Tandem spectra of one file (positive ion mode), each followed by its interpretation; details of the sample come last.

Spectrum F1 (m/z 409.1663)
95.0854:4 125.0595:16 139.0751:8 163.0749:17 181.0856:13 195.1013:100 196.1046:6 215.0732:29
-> Fragments with one fitting formula: 125.0595 C7H9O2+. Tentative formulas, best first: C24H26ClN2O2+ 0.36; C21H29O6S+ 0.08. tR 4.9 min.

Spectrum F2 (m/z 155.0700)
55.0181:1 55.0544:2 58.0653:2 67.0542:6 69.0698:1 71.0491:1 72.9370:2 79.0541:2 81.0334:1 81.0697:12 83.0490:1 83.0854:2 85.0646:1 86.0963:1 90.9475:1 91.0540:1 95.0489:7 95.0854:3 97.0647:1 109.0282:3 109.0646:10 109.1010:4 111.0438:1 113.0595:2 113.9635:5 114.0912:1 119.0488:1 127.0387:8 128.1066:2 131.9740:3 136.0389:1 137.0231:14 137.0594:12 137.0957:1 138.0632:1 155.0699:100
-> Ion C8H11O3+, likely [M+H]+ of C8H10O3; structure open. tR 4.7 min.
Peaks: m/z 155.0699 precursor; m/z 137.0594 C8H9O2+ loss of H2O; m/z 127.0387 C6H7O3+ loss of C2H4; m/z 119.0488 C8H7O+ loss of 2 H2O; m/z 113.0595 C6H9O2+ loss of C2H2O; m/z 111.0438 C6H7O2+ loss of C2H4O; m/z 109.0646 C7H9O+ loss of CH2O2; m/z 109.0282 C6H5O2+ loss of C2H6O; m/z 97.0647 C6H9O+ loss of C2H2O2; m/z 95.0489 C6H7O+ loss of C2H4O2; m/z 91.0540 C7H7+ loss of CH2O2 + H2O; m/z 85.0646 C5H9O+ loss of C3H2O2; m/z 83.0854 C6H11+ loss of C2O3; m/z 83.0490 C5H7O+ loss of C3H4O2; m/z 81.0697 C6H9+ loss of C2H2O3; m/z 81.0334 C5H5O+ loss of C3H6O2; m/z 79.0541 C6H7+ loss of C2H4O3; m/z 71.0491 C4H7O+ loss of C4H4O2; m/z 69.0698 C5H9+ loss of C3H2O3; m/z 67.0542 C5H7+ loss of C3H4O3; m/z 55.0544 C4H7+; m/z 55.0181 C3H3O+

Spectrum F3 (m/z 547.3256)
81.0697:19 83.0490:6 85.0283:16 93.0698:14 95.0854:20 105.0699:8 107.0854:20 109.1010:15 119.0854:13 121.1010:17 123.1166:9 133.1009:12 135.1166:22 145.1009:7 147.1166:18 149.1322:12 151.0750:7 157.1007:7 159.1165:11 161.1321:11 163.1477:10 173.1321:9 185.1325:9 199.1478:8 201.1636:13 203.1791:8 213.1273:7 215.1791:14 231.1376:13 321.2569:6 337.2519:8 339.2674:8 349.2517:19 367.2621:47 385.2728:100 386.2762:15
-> Ion C31H47O8+, likely [M+H]+ of C31H46O8; structure open. tR 4.9 min.
Peaks: m/z 385.2728 C25H37O3+; m/z 367.2621 C25H35O2+; m/z 349.2517 C25H33O+; m/z 339.2674 C24H35O+; m/z 337.2519 C24H33O+; m/z 321.2569 C24H33+; m/z 231.1376 C15H19O2+; m/z 215.1791 C16H23+; m/z 213.1273 C15H17O+; m/z 203.1791 C15H23+; m/z 201.1636 C15H21+; m/z 199.1478 C15H19+; m/z 185.1325 C14H17+; m/z 173.1321 C13H17+; m/z 163.1477 C12H19+; m/z 161.1321 C12H17+; m/z 159.1165 C12H15+; m/z 157.1007 C12H13+; m/z 151.0750 C9H11O2+; m/z 149.1322 C11H17+; m/z 147.1166 C11H15+; m/z 145.1009 C11H13+; m/z 135.1166 C10H15+; m/z 133.1009 C10H13+; m/z 123.1166 C9H15+; m/z 121.1010 C9H13+; m/z 119.0854 C9H11+; m/z 109.1010 C8H13+; m/z 107.0854 C8H11+; m/z 105.0699 C8H9+; m/z 95.0854 C7H11+; m/z 93.0698 C7H9+; m/z 85.0283 C4H5O2+; m/z 83.0490 C5H7O+; m/z 81.0697 C6H9+

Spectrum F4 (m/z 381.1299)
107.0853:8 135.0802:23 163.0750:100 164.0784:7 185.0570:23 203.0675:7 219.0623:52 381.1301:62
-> Best ion formula, uncertain: C20H22NaO6+. tR 4.9 min.
Peaks: m/z 381.1301 precursor; m/z 219.0623 C10H12NaO4+; m/z 203.0675 C10H12NaO3+; m/z 185.0570 C10H10NaO2+; m/z 163.0750 C10H11O2+; m/z 135.0802 C9H11O+; m/z 107.0853 C8H11+

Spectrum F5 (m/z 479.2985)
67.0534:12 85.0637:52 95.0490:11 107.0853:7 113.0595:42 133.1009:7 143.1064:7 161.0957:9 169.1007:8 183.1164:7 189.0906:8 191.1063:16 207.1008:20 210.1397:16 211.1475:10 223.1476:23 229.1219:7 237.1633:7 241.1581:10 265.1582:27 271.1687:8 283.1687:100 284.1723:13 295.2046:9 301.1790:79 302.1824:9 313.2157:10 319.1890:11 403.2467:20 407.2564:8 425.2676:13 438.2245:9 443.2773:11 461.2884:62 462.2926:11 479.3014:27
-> Ion C27H43O7+, likely [M+H]+ of C27H42O7; structure open. tR 4.9 min.
Peaks: m/z 479.3014 precursor; m/z 461.2884 C27H41O6+ loss of H2O; m/z 443.2773 C27H39O5+ loss of 2 H2O; m/z 425.2676 C27H37O4+ loss of 3 H2O; m/z 407.2564 C27H35O3+ loss of H8O4; m/z 403.2467 C24H35O5+ loss of C3H8O2; m/z 319.1890 C19H27O4+; m/z 313.2157 C21H29O2+; m/z 301.1790 C19H25O3+; m/z 271.1687 C18H23O2+; m/z 241.1581 C17H21O+; m/z 237.1633 C18H21+; m/z 229.1219 C15H17O2+; m/z 223.1476 C17H19+; m/z 211.1475 C16H19+; m/z 210.1397 C16H18+•; m/z 207.1008 C12H15O3+; m/z 191.1063 C12H15O2+; m/z 189.0906 C12H13O2+; m/z 183.1164 C14H15+; m/z 169.1007 C13H13+; m/z 161.0957 C11H13O+; m/z 143.1064 C8H15O2+; m/z 133.1009 C10H13+; m/z 113.0595 C6H9O2+; m/z 107.0853 C8H11+; m/z 95.0490 C6H7O+; m/z 85.0637 C5H9O+; m/z 67.0534 C5H7+

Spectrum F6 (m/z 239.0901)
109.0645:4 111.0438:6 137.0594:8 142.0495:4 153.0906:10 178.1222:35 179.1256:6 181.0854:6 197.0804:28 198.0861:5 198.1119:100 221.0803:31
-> Ion C12H15O5+, likely [M+H]+ of C12H14O5; structure open. Some main peaks are unassigned, so the spectrum may be mixed. tR 4.9 min.

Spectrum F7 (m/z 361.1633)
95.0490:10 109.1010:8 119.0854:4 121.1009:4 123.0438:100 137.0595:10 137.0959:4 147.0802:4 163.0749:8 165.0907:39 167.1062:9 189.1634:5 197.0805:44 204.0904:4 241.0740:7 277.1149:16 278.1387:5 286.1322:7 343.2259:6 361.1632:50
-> Ion C20H25O6+, likely [M+H]+ of C20H24O6; structure open. tR 4.8 min.
Peaks: m/z 361.1632 precursor; m/z 197.0805 C10H13O4+; m/z 189.1634 C14H21+; m/z 167.1062 C10H15O2+; m/z 165.0907 C10H13O2+; m/z 163.0749 C10H11O2+; m/z 147.0802 C10H11O+; m/z 137.0959 C9H13O+; m/z 137.0595 C8H9O2+; m/z 123.0438 C7H7O2+; m/z 121.1009 C9H13+; m/z 119.0854 C9H11+; m/z 109.1010 C8H13+; m/z 95.0490 C6H7O+
Structure candidates for C20H24O6 [M+H]+, most likely first: CCCc1c(OCCCCc2cccc(O)c2O)ccc(C(=O)O)c1O: 14%; other: 86%

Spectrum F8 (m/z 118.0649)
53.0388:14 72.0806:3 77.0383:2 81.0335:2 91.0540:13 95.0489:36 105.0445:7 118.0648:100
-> Best ion formula, uncertain: C8H8N+. tR 4.8 min.

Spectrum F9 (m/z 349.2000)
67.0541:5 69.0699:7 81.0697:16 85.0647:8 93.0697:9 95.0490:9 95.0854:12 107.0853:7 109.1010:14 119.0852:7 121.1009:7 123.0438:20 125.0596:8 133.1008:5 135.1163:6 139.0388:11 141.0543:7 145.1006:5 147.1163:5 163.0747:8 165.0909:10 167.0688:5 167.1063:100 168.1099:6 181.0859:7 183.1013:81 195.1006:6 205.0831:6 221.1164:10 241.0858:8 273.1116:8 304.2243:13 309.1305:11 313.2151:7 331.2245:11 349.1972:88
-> Fragments with one fitting formula: 165.0909 C10H13O2+, 147.1163 C11H15+, 145.1006 C11H13+, 141.0543 C7H9O3+, 139.0388 C7H7O3+, 135.1163 C10H15+, 133.1008 C10H13+, 125.0596 C7H9O2+, 123.0438 C7H7O2+, 121.1009 C9H13+, 119.0852 C9H11+, 109.1010 C8H13+, 107.0853 C8H11+, 95.0854 C7H11+, 95.0490 C6H7O+, 93.0697 C7H9+, 85.0647 C5H9O+, 81.0697 C6H9+, 69.0699 C5H9+, 67.0541 C5H7+. Tentative formulas, best first: C20H29O5+ 0.45. tR 5.0 min.

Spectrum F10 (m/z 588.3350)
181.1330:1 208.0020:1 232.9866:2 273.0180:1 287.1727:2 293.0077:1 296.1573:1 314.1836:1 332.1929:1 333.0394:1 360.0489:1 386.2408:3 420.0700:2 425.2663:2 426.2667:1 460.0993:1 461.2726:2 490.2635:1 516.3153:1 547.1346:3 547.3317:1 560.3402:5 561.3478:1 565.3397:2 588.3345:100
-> Ion C28H47N5NaO7+, likely [M+Na]+ of C28H47N5O7; structure open. A better scan would help confirm this. tR 4.9 min.
Peaks: m/z 588.3345 precursor; m/z 560.3402 C27H47N5NaO6+ loss of CO; m/z 547.3317 C26H46N5NaO6+•; m/z 461.2726 C22H38N4NaO5+; m/z 426.2667 C18H37N5NaO5+; m/z 386.2408 C20H33N3NaO3+; m/z 314.1836 C16H25N3NaO2+; m/z 296.1573 C12H23N3NaO4+; m/z 287.1727 C15H24N2NaO2+; m/z 181.1330 C10H17N2O+

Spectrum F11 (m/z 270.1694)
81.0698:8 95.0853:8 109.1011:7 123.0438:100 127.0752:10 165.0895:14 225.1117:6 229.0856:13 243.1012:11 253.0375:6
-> Ion C14H24NO4+, likely [M+NH4]+ of C14H20O4; structure open. tR 4.7 min.
Peaks: m/z 225.1117 C12H17O4+ loss of C2H7N; m/z 127.0752 C7H11O2+; m/z 123.0438 C7H7O2+; m/z 109.1011 C8H13+; m/z 95.0853 C7H11+; m/z 81.0698 C6H9+
Structure candidates for C14H20O4 [M+NH4]+, most likely first: 1-(3,4-dihydroxyphenyl)-5-hydroxyoctan-3-one, CCCC(O)CC(=O)CCc1ccc(O)c(O)c1: 38%; other: 62%

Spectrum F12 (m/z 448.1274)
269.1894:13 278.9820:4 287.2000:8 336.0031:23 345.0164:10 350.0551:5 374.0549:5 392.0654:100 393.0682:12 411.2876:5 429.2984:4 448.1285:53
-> Likely metal adduct ion. tR 4.8 min.

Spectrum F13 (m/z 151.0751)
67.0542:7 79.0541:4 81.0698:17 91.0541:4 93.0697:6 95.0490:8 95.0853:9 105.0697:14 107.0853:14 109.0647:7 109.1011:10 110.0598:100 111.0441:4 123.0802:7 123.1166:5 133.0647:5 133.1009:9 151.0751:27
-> Composition C9H11O2+; not identified further. Some main peaks are unassigned, so the spectrum may be mixed. tR 5.0 min.

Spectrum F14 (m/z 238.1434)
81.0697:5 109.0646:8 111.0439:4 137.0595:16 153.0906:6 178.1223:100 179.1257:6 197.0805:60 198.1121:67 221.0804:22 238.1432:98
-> Best ion formula, uncertain: C13H20NO3+. tR 4.9 min.
Peaks: m/z 238.1432 precursor; m/z 198.1121 C10H16NO3+ loss of C3H4; m/z 178.1223 C11H16NO+ loss of C2H4O2; m/z 153.0906 C9H13O2+ loss of C4H7NO; m/z 137.0595 C8H9O2+; m/z 111.0439 C6H7O2+; m/z 109.0646 C7H9O+; m/z 81.0697 C6H9+

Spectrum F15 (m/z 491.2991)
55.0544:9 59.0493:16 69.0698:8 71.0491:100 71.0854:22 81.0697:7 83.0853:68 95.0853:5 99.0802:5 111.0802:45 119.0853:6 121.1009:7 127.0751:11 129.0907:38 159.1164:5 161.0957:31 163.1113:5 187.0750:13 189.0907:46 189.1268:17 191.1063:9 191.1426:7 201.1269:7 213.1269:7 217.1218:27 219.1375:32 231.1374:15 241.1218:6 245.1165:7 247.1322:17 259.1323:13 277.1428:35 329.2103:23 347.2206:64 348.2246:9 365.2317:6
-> Best ion formula, uncertain: C28H43O7+. tR 4.7 min.
Peaks: m/z 365.2317 C21H33O5+; m/z 347.2206 C21H31O4+; m/z 329.2103 C21H29O3+; m/z 277.1428 C16H21O4+; m/z 259.1323 C16H19O3+; m/z 247.1322 C15H19O3+; m/z 245.1165 C15H17O3+; m/z 241.1218 C16H17O2+; m/z 231.1374 C15H19O2+; m/z 219.1375 C14H19O2+; m/z 217.1218 C14H17O2+; m/z 213.1269 C15H17O+; m/z 201.1269 C14H17O+; m/z 191.1426 C13H19O+; m/z 191.1063 C12H15O2+; m/z 189.1268 C13H17O+; m/z 189.0907 C12H13O2+; m/z 187.0750 C12H11O2+; m/z 163.1113 C11H15O+; m/z 161.0957 C11H13O+; m/z 159.1164 C12H15+; m/z 129.0907 C7H13O2+; m/z 127.0751 C7H11O2+; m/z 121.1009 C9H13+; m/z 119.0853 C9H11+; m/z 111.0802 C7H11O+; m/z 99.0802 C6H11O+; m/z 95.0853 C7H11+; m/z 83.0853 C6H11+; m/z 81.0697 C6H9+; m/z 71.0854 C5H11+; m/z 71.0491 C4H7O+; m/z 69.0698 C5H9+; m/z 59.0493 C3H7O+; m/z 55.0544 C4H7+

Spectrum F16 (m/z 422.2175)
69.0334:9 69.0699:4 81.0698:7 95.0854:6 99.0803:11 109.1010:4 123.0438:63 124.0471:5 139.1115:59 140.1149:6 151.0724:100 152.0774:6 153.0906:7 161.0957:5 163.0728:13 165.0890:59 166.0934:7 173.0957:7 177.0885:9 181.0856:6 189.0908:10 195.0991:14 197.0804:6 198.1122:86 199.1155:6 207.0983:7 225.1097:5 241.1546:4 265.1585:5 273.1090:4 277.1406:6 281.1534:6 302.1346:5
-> Fragments with one fitting formula: 139.1115 C9H15O+, 123.0438 C7H7O2+, 99.0803 C6H11O+, 95.0854 C7H11+, 81.0698 C6H9+, 69.0334 C4H5O+. tR 4.8 min.

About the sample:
Sample origin: Alternaria
Acquired on: Q Exactive
Preparation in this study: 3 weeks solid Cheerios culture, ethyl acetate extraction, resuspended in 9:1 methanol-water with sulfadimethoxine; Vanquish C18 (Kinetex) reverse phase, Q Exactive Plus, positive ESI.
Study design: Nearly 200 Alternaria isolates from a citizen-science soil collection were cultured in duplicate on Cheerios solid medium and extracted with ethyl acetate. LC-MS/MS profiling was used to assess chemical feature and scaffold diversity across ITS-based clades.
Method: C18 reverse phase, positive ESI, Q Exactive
Time: 3 weeks
Material: fungal culture extract
Extract: ethyl acetate
Data set: Chemical and Genetic Fungal Diversity
Keywords: LCMS, ALTERNARIA
